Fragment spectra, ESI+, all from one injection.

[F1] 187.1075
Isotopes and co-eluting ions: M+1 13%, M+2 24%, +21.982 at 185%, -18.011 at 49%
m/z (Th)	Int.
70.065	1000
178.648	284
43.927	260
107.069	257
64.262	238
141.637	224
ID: Likely formula C8H14N2O3 ([M+H]+, ion C8H15N2O3+). Much of the strong signal is not assigned to this ion. RT 3.9 min. Energy setting: 50.

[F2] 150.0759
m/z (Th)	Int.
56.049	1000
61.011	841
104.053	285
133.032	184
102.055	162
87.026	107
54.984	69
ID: Likely formula C5H11NO4 ([M+H]+, ion C5H12NO4+). Much of the strong signal is not assigned to this ion. The spectrum may be mixed. RT 4.0 min. Energy setting: 50.

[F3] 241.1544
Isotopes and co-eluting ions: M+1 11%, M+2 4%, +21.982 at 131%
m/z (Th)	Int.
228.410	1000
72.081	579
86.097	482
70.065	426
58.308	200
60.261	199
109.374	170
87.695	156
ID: The ion is C12H21N2O3+. Much of the strong signal is not assigned to this ion. RT 4.0 min. Energy setting: 50.

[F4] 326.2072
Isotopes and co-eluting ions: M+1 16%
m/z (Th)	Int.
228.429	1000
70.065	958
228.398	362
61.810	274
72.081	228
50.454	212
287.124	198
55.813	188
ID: Tentative composition C16H28N3O4+. Much of the strong signal is not assigned to this ion. RT 4.0 min. Energy setting: 50.

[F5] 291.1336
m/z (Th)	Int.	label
98.096	1000	C6H12N+
228.423	224
228.364	95
98.060	94	C5H8NO+
79.947	83
ID: Likely formula C15H18N2O4 ([M+H]+, ion C15H19N2O4+). This scan alone may not settle the call. The spectrum may be mixed. RT 4.0 min. Energy setting: 50.

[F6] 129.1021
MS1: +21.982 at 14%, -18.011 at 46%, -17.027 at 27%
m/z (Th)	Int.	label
84.081	1000	C5H10N+ (CH3NO lost)
84.044	434	C4H6NO+ (C2H7N lost)
103.414	151
ID: Likely formula C6H12N2O ([M+H]+, ion C6H13N2O+). RT 4.0 min. Energy setting: 50.

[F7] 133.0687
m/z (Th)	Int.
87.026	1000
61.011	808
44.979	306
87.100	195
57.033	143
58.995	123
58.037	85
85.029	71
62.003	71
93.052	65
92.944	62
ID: The ion is C5H10NO3+. What was isolated is the M+1 isotope of that ion. The spectrum may be mixed. RT 4.1 min. Energy setting: 50.

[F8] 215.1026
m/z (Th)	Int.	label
70.065	1000	C4H8N+
132.066	59	C5H10NO3+ (C4H5NO lost)
ID: Likely formula C9H14N2O4 ([M+H]+, ion C9H15N2O4+). Class: Carboxylic acids and derivatives. The spectrum may be mixed. RT 4.1 min. Energy setting: 50.

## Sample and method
Organism: Escherichia coli
MS platform: Thermo Orbitrap Exploris 240
Time: 4 h
Strain: clinical isolate
Dose: 4x MIC
Material: culture supernatant
Study: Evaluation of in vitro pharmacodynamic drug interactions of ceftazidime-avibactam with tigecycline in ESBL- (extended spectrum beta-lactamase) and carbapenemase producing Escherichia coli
